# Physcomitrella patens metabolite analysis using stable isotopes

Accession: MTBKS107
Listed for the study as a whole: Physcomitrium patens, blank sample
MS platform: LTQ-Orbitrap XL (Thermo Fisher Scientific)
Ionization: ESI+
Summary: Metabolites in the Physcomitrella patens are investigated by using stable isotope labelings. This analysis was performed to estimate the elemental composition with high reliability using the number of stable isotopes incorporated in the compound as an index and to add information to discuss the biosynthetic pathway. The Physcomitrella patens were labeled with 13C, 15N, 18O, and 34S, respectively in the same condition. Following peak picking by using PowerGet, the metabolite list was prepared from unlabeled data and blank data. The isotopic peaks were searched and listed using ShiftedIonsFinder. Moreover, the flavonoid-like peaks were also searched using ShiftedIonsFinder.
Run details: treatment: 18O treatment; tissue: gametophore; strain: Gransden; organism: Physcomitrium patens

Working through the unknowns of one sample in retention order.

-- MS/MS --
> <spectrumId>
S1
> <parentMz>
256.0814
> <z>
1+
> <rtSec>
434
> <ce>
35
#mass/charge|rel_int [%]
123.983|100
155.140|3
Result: Composition C11H14NO6+; not identified further. This scan alone may not settle the call. Some main peaks are unassigned, so the spectrum may be mixed.

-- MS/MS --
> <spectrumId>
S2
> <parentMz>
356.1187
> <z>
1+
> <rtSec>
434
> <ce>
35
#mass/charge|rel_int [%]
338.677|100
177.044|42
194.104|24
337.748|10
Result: Tentative composition C12H22NO11+. This ion alone may not settle the call. Some main peaks are unassigned, so the spectrum may be mixed.

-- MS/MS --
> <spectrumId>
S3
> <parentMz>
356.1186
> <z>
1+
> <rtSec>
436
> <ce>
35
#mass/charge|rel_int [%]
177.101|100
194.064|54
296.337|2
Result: Mass differences fit C6H10O5 to 194.064. Tentative composition C12H22NO11+. This ion alone may not settle the call.

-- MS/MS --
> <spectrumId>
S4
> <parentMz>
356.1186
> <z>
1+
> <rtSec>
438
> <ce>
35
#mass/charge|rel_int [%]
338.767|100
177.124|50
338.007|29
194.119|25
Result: Tentative composition C12H22NO11+. This ion alone may not settle the call. Some main peaks are unassigned, so the spectrum may be mixed.

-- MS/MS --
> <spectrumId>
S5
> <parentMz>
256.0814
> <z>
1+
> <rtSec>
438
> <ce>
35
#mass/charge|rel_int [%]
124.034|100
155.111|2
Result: Composition C11H14NO6+; not identified further. This scan alone may not settle the call. Some main peaks are unassigned, so the spectrum may be mixed.

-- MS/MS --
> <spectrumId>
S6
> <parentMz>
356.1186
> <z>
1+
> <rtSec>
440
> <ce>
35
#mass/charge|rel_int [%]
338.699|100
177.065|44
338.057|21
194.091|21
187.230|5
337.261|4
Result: Tentative composition C12H22NO11+. This ion alone may not settle the call. Some main peaks are unassigned, so the spectrum may be mixed.

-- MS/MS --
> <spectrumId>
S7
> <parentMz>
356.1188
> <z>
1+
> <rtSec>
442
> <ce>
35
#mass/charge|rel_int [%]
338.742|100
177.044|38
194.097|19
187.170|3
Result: Tentative composition C12H22NO11+. This ion alone may not settle the call. Some main peaks are unassigned, so the spectrum may be mixed.

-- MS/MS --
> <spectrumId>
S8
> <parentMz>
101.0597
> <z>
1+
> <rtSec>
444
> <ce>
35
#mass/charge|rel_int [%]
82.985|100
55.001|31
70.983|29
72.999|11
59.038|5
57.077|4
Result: Tentative composition C5H9O2+. Some main peaks are unassigned, so the spectrum may be mixed.

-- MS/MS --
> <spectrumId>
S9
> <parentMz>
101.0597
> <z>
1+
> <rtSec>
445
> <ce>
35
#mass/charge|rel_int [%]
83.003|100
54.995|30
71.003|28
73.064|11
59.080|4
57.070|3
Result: Mass differences fit CO to 73.064. Tentative composition C5H9O2+. This ion alone may not settle the call. Some main peaks are unassigned, so the spectrum may be mixed.

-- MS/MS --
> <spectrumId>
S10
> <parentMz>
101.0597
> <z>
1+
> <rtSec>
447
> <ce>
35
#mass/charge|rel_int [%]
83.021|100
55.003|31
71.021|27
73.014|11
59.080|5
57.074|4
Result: Tentative composition C5H9O2+. Some main peaks are unassigned, so the spectrum may be mixed.

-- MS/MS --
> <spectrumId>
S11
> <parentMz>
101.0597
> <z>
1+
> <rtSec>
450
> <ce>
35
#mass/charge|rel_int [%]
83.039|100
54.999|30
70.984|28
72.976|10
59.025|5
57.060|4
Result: Tentative composition C5H9O2+. Some main peaks are unassigned, so the spectrum may be mixed.

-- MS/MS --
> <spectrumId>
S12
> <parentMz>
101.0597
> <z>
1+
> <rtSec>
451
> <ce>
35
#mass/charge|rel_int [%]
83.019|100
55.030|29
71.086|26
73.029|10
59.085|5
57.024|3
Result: Mass differences fit C2H4 to 73.029. Tentative composition C5H9O2+. Some main peaks are unassigned, so the spectrum may be mixed.

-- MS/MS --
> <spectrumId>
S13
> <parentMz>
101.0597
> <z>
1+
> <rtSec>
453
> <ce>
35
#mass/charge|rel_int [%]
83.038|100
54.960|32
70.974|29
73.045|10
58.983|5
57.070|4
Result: Tentative composition C5H9O2+. This ion alone may not settle the call. Some main peaks are unassigned, so the spectrum may be mixed.

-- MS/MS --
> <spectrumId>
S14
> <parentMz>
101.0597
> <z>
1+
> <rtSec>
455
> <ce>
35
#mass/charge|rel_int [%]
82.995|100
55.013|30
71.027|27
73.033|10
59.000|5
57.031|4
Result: Tentative composition C5H9O2+. This ion alone may not settle the call. Some main peaks are unassigned, so the spectrum may be mixed.

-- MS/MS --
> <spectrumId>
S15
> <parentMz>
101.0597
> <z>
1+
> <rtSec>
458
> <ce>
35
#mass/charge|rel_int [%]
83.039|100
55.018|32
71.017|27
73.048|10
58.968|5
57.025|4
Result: Mass differences fit C2H6O to 55.018. Tentative composition C5H9O2+. This ion alone may not settle the call. Some main peaks are unassigned, so the spectrum may be mixed.

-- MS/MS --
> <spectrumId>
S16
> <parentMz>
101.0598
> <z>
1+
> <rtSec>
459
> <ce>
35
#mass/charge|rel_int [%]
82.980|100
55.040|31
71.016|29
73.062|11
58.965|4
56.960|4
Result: Tentative composition C5H9O2+. This ion alone may not settle the call. Some main peaks are unassigned, so the spectrum may be mixed.

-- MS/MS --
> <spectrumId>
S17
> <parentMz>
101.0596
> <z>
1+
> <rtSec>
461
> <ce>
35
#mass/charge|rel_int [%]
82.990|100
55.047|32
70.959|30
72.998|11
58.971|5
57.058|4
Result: Tentative composition C5H9O2+. Some main peaks are unassigned, so the spectrum may be mixed.

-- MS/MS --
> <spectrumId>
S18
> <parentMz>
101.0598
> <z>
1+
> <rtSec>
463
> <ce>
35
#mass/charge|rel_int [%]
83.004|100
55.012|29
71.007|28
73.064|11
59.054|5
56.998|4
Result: Mass differences fit CO to 73.064. Tentative composition C5H9O2+. This ion alone may not settle the call. Some main peaks are unassigned, so the spectrum may be mixed.

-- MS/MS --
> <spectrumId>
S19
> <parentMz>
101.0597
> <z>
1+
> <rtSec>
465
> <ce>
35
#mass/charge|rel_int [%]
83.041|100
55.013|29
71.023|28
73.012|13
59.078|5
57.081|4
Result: Tentative composition C5H9O2+. This ion alone may not settle the call. Some main peaks are unassigned, so the spectrum may be mixed.

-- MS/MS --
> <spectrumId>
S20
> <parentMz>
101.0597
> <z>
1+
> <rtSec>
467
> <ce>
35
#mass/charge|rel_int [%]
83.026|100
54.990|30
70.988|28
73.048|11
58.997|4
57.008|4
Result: Tentative composition C5H9O2+. Some main peaks are unassigned, so the spectrum may be mixed.

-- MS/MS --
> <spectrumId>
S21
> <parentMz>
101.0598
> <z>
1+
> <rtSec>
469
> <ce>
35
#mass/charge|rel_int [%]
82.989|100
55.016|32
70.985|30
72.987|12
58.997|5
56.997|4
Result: Tentative composition C5H9O2+. This ion alone may not settle the call. Some main peaks are unassigned, so the spectrum may be mixed.

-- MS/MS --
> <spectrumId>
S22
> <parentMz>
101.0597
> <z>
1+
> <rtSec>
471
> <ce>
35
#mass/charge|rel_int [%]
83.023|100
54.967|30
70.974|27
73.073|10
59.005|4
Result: Tentative composition C5H9O2+. This ion alone may not settle the call. Some main peaks are unassigned, so the spectrum may be mixed.
